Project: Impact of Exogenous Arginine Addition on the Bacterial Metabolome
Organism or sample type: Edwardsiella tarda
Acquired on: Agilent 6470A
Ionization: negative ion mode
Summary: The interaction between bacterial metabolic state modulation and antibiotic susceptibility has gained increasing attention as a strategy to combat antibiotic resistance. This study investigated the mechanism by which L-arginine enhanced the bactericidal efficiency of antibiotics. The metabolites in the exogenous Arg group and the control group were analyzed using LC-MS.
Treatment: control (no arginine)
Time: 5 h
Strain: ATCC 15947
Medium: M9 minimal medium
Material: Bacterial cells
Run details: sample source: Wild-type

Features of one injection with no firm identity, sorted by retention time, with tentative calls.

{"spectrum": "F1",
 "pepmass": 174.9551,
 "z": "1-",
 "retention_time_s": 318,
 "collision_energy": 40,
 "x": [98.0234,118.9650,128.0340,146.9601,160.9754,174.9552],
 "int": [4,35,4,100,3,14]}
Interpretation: Reads as calcium adduct ion (CaC3H3O6-). Confidence 0.89.

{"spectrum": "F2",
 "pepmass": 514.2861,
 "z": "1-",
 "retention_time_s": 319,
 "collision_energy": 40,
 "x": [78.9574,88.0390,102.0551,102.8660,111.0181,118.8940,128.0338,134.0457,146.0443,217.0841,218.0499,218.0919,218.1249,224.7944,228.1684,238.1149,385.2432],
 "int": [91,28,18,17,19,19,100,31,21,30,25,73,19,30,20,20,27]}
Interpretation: Precursor loses C5H7NO3 to 385.2432.

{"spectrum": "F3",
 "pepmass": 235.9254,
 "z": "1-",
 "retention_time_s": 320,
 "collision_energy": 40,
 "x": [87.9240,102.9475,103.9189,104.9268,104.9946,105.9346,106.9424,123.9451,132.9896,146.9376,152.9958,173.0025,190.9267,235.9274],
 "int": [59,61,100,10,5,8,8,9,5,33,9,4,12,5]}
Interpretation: Likely inorganic or metal-containing ion. Confidence 0.80.

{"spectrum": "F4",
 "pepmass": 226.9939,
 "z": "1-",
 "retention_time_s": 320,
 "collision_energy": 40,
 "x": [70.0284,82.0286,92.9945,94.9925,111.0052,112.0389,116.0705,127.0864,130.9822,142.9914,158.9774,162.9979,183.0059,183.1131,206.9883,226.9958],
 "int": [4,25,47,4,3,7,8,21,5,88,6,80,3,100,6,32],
 "ann": ["","","C3F3-","","","","","","","C4F5- (CH2F2O2 lost)","","C4HF6- (CHFO2 lost)","","","C5HF6O2- (HF lost)","C5H2F7O2- precursor"]}
Interpretation: Ion formula C5H2F7O2-; adduct and structure open. Confidence 0.97. The spectrum may be mixed.

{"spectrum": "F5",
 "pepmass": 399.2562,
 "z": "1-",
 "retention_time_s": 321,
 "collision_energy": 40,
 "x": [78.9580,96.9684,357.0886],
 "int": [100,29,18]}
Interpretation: Tentative formulas, best first: C19H38ClF2N2O2-, score 0.18. The spectrum may be mixed.

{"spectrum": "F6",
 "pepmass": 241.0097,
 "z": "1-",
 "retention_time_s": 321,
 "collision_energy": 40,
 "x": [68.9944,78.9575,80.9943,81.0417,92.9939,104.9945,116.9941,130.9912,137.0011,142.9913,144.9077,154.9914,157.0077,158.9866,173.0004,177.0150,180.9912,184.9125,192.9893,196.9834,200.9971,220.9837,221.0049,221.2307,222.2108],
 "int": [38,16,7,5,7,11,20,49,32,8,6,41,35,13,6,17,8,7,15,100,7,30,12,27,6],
 "ann": ["CF3-","","C2F3-","","","C4F3-","C5F3-","","C5HF4-","C4F5- (C2H4F2O2 lost)","","C5F5- (CH4F2O2 lost)","C5H2F5- (CH2F2O2 lost)","C4F5O- (C2H4F2O lost)","","","","","C5F7- (CH4O2 lost)","C4F7O- (C2H4O lost)","","","","",""]}
Interpretation: Ion formula probably C6H4F7O2-. Confidence 0.85.

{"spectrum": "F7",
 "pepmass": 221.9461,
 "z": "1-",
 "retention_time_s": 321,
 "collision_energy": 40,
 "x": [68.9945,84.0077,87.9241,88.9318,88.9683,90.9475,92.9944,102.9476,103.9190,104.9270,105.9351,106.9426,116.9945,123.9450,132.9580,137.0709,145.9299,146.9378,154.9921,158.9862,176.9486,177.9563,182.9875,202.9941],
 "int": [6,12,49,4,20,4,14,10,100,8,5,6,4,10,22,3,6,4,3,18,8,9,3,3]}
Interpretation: Likely inorganic or metal-containing ion. Confidence 0.80.

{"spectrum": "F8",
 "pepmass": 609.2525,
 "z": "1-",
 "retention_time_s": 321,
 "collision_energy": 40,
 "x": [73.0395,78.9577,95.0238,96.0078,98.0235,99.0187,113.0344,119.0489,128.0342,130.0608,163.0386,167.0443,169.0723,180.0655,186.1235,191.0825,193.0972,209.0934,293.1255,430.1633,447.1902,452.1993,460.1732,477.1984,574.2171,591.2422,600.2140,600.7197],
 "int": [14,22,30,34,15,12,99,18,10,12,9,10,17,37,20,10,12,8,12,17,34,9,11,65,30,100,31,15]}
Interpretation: Precursor loses H2O to 591.2422. Tentative formulas, best first: C24H42N4O12P-, score 0.58; C29H36F3N4O7-, score 0.16. Top candidate: [M-H]- of C24H43N4O12P. Assuming C24H42N4O12P-: peaks explained: 591.2422 C24H40N4O11P-, 574.2171 C24H37N3O11P-, 460.1732 C20H31NO9P-, 209.0934 C8H18O4P-, 193.0972 C10H13N2O2-, 186.1235 C8H16N3O2-, 180.0655 C9H10NO3-, 169.0723 C6H9N4O2-, 167.0443 C7H7N2O3-, 130.0608 C4H8N3O2-, 128.0342 C5H6NO3-, 113.0344 C4H5N2O2-, 99.0187 C3H3N2O2-, 98.0235 C4H4NO2-, 96.0078 C4H2NO2-, 95.0238 C4H3N2O-, 78.9577 O3P-, 73.0395 C2H5N2O-.

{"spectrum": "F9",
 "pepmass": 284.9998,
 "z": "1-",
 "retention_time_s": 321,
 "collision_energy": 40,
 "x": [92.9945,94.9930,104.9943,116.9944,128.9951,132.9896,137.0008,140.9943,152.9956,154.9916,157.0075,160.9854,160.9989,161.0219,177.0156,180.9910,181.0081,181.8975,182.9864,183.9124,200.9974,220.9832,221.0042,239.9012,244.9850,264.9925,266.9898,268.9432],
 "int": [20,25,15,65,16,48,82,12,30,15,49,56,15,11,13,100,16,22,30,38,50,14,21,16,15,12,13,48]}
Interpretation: Precursor loses HF to 264.9925, CH2O2 + H2O to 220.9832.

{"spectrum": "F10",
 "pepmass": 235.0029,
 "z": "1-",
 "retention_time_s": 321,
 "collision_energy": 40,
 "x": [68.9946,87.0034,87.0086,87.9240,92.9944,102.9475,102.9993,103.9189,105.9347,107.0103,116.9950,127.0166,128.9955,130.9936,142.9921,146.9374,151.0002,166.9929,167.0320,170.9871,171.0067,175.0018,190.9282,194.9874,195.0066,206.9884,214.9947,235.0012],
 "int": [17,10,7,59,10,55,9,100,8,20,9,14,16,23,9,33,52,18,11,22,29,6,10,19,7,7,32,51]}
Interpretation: Ion formula C6H4F5O4-; adduct and structure open. Some main peaks are unassigned, so the spectrum may be mixed.

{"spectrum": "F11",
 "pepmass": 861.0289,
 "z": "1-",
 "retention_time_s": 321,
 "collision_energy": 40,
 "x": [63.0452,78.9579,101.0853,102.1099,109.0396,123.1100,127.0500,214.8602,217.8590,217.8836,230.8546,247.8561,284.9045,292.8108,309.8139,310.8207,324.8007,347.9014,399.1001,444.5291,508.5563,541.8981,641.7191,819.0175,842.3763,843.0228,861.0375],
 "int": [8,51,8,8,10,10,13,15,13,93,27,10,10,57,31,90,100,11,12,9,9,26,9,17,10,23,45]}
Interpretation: Precursor loses C2H2O to 819.0175.

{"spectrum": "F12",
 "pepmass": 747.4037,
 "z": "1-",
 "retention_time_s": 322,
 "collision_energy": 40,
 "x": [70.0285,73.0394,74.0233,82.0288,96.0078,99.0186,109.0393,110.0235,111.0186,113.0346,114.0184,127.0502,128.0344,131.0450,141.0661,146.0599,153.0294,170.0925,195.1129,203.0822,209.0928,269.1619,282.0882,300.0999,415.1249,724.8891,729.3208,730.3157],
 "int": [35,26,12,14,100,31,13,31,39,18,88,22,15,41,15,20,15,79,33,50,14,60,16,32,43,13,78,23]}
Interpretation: Not annotated. The spectrum may be mixed.

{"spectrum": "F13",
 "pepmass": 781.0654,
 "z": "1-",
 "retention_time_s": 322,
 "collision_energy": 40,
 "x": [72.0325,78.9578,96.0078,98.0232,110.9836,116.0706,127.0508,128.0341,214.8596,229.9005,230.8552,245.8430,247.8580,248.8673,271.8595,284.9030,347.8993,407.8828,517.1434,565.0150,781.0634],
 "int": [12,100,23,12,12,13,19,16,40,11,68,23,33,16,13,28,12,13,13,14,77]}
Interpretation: No annotation.

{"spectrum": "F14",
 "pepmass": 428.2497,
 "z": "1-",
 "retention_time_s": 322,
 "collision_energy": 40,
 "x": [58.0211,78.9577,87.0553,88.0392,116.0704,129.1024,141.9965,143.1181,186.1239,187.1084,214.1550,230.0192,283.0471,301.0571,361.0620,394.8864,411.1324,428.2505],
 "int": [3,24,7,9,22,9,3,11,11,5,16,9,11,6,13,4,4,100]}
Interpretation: Unknown.

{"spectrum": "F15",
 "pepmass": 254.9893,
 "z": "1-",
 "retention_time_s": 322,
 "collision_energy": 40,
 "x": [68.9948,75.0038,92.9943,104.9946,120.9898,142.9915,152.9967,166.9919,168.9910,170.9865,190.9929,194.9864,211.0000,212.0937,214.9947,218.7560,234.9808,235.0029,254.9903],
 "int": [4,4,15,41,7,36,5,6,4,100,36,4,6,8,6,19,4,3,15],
 "ann": ["","","C3F3-","C4F3-","C4F3O-","C4F5-","","","","","C5HF6O- (CHFO2 lost)","C4HF6O2- (C2HFO lost)","C5H2F7O- (CO2 lost)","","","","","","C6H2F7O3- precursor"]}
Interpretation: Ion formula probably C6H2F7O3-. Confidence 0.89.

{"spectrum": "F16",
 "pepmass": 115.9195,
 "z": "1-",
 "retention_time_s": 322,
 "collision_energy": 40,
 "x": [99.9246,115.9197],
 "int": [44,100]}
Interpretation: Likely inorganic or metal-containing ion. Confidence 0.80.

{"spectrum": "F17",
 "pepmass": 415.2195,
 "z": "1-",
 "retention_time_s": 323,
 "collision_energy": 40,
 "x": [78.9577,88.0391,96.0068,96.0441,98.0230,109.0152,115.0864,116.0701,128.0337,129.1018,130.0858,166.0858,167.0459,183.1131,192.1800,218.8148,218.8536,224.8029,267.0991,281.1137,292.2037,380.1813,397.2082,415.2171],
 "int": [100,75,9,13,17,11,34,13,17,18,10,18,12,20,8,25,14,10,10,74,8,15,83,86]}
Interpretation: Precursor loses H2O to 397.2082, H2O + NH3 to 380.1813.

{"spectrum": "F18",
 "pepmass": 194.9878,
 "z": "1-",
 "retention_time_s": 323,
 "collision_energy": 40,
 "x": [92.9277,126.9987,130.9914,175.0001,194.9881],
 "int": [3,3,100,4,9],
 "ann": ["","","C3F5- (CHFO2 lost)","","C4HF6O2- precursor"]}
Interpretation: Ion formula probably C4HF6O2-. Confidence 0.64.
Possible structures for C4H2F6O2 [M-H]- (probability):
  3,3,3-trifluoro-2-(trifluoromethyl)propanoic acid, O=C(O)C(C(F)(F)F)C(F)(F)F: 0.28
  other: 0.72

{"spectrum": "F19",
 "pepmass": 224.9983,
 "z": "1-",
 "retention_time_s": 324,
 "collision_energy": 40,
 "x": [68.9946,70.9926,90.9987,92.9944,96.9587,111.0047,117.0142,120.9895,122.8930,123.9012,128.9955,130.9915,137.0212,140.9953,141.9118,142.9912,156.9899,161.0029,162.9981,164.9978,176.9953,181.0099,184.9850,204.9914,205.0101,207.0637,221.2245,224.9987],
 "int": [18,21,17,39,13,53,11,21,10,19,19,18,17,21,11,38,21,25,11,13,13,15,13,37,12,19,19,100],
 "ann": ["CF3-","C3FO-","C3HF2O-","C3F3-","","C3H2F3O-","C5H3F2O-","C4F3O-","","","C3HF4O- (C2H2F2O2 lost)","C3F5- (C2H3FO3 lost)","","C4HF4O- (CH2F2O2 lost)","","C4F5- (CH3FO3 lost)","C4HF4O2- (CH2F2O lost)","C4H2F5O- (CHFO2 lost)","C4HF6- (CH2O3 lost)","C3H2F5O2- (C2HFO lost)","","","","C5H2F5O3- (HF lost)","","","","C5H3F6O3- precursor"]}
Interpretation: Ion formula probably C5H3F6O3-. Confidence 0.75.
